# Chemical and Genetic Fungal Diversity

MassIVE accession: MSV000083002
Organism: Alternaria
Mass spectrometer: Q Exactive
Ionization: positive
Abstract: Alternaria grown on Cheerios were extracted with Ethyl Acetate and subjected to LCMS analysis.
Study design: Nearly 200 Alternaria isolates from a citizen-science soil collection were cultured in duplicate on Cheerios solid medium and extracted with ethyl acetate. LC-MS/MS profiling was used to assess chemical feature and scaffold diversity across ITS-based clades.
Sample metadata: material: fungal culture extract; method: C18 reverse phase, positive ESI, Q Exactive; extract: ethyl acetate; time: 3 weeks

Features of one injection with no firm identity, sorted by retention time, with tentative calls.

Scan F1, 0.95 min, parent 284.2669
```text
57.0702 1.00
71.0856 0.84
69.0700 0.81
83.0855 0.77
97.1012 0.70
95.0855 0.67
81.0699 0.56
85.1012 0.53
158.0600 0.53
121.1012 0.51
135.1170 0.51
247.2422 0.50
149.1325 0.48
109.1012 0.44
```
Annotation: Small ions: 83.0855 C6H11+, 81.0699 C6H9+, 71.0856 C5H11+, 69.0700 C5H9+, 57.0702 C4H9+.

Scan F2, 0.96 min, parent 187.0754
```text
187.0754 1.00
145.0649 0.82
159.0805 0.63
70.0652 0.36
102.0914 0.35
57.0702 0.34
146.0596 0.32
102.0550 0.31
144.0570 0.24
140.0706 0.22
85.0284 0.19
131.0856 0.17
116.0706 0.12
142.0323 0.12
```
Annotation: Mass differences fit CO to 159.0805, C2H2O to 145.0649. Small ions: 131.0856 C10H11+, 70.0652 C4H8N+. Often a marker: 70.0652 (proline immonium); isomers are possible.

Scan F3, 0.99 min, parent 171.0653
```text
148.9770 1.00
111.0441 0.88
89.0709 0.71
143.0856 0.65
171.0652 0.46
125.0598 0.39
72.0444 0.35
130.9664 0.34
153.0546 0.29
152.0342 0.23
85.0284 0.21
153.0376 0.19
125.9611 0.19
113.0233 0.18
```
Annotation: C8H11O4+; most likely C8H10O4 as [M+H]+. No structure assigned.

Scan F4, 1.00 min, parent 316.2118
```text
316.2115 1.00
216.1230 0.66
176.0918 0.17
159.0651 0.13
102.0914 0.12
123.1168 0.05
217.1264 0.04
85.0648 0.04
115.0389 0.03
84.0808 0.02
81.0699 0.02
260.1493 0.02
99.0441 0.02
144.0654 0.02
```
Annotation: [M+H]+ of C16H29NO5; best candidate, uncertain: COC(=O)CCC(=O)OCCN1C(C)(C)CC(O)CC1(C)C.
Fragment ions: 85.0648 C5H9O+; 102.0914 C5H12NO+; 115.0389 C5H7O3+; 123.1168 C9H15+; 159.0651 C7H11O4+; 176.0918 C7H14NO4+; 216.1230 C10H18NO4+; 316.2115 precursor
Possible structures for C16H29NO5 [M+H]+ (probability): 0.66 COC(=O)CCC(=O)OCCN1C(C)(C)CC(O)CC1(C)C; 0.06 C=C(CC(=O)OC)OOCCN1C(C)(C)CC(O)CC1(C)C; 0.03 COC(=O)CCC(=O)OCCN1C(C)(C)CCC(O)C1(C)C; 0.25 something else

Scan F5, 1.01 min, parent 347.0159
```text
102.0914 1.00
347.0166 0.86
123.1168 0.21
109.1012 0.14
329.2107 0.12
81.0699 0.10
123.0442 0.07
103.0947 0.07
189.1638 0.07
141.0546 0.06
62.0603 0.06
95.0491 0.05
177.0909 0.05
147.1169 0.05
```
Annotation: Small ions: 141.0546 C7H9O3+, 123.1168 C9H15+, 123.0442 C7H7O2+, 109.1012 C8H13+, 102.0914 C5H12NO+, 95.0491 C6H7O+, 81.0699 C6H9+, 62.0603 C2H8NO+.

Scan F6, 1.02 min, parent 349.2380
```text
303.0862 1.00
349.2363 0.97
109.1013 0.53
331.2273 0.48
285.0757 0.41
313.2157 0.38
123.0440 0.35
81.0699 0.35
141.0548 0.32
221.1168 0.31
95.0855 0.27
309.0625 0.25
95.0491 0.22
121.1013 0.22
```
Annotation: Composition C21H33O4+; not identified further. Likely class: Prenol lipids.
Fragment ions: 81.0699 C6H9+; 95.0491 C6H7O+; 95.0855 C7H11+; 109.1013 C8H13+; 123.0440 C7H7O2+; 141.0548 C7H9O3+; 221.1168 C13H17O3+; 313.2157 C21H29O2+ loss of 2 H2O; 331.2273 C21H31O3+ loss of H2O; 349.2363 precursor

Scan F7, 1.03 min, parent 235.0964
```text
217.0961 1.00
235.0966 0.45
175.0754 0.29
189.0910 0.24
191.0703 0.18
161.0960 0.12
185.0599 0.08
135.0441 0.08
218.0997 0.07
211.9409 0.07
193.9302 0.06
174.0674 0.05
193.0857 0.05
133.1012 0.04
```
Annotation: C13H15O4+; most likely C13H14O4 as [M+H]+. No structure assigned.

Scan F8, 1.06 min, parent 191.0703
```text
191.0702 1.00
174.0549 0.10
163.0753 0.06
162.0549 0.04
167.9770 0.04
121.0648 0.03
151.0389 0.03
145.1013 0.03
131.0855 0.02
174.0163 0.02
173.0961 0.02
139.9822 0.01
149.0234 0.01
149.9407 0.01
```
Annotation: Tentative composition C11H11O3+. A better scan would help confirm this.

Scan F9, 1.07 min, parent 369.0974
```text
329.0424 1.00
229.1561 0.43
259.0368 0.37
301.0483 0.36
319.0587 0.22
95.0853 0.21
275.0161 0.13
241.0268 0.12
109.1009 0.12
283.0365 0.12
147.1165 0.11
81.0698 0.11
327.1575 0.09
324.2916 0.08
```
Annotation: Small ions: 147.1165 C11H15+, 109.1009 C8H13+, 95.0853 C7H11+, 81.0698 C6H9+.

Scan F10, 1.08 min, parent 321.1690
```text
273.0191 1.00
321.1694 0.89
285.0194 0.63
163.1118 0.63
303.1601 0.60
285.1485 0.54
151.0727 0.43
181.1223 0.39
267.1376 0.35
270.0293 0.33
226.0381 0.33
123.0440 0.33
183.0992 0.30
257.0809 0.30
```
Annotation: C18H25O5+; most likely C18H24O5 as [M+H]+. No structure assigned.
Fragment ions: 123.0440 C7H7O2+; 163.1118 C11H15O+; 181.1223 C11H17O2+; 267.1376 C18H19O2+ loss of 3 H2O; 285.1485 C18H21O3+ loss of 2 H2O; 303.1601 C18H23O4+ loss of H2O; 321.1694 precursor

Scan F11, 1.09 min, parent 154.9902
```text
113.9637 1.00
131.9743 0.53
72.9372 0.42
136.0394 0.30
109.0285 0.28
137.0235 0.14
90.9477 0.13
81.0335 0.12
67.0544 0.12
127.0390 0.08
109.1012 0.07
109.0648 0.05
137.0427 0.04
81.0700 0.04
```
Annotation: Probably not a sample metabolite as such: iron adduct ion, FeC4H7N2O+.

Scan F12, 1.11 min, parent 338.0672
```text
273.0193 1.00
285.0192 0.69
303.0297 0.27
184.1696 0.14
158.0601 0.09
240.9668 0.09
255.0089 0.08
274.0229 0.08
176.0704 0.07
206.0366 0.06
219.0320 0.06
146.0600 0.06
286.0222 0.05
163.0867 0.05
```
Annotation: C12H18Cl2N3O4+; most likely C12H14Cl2N2O4 as [M+NH4]+. No structure assigned. Likely class: Benzene and substituted derivatives.
Fragment ions: 146.0600 C9H8NO+; 158.0601 C10H8NO+; 163.0867 C9H11N2O+; 176.0704 C10H10NO2+; 206.0366 C11H9ClNO+; 219.0320 C11H8ClN2O+; 255.0089 C11H9Cl2N2O+ loss of CH9NO3; 273.0193 C11H11Cl2N2O2+ loss of CH7NO2; 285.0192 C12H11Cl2N2O2+ loss of 2 H2O + NH3; 303.0297 C12H13Cl2N2O3+ loss of H2O + NH3
Possible structures for C12H14Cl2N2O4 [M+NH4]+ (probability): 0.18 NC(=O)c1ccc(C(O)C(CO)NC(=O)C(Cl)Cl)cc1; 0.12 O=CNc1ccc(C(O)C(CO)NC(=O)C(Cl)Cl)cc1 (in silico); 0.70 something else

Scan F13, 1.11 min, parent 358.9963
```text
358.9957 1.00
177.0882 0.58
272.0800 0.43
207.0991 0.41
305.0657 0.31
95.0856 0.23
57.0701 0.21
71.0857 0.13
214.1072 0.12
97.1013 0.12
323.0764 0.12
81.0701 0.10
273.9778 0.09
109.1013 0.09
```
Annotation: Tentative composition C12H14Cl2KN2O4+. Another ion of the same compound would help confirm this.

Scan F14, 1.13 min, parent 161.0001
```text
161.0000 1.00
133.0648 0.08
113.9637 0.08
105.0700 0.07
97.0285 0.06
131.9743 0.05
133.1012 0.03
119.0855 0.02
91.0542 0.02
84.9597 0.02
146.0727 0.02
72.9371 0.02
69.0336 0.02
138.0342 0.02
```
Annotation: Small ions: 97.0285 C5H5O2+, 69.0336 C4H5O+.

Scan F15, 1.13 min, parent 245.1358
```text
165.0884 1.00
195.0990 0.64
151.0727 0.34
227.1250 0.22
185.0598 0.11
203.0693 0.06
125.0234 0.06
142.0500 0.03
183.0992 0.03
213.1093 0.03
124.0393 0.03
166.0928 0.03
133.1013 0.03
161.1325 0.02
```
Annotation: Tentative composition C8H17N6O3+.
Fragment ions: 165.0884 C6H9N6+ loss of C2H8O3; 195.0990 C7H11N6O+ loss of CH6O2; 227.1250 C8H15N6O2+ loss of H2O
Possible structures for C8H16N6O3 [M+H]+ (probability): 0.30 COCNc1nc(NCO)nc(NCOC)n1; 0.18 COCN(COC)c1nc(N)nc(NCO)n1; 0.52 something else
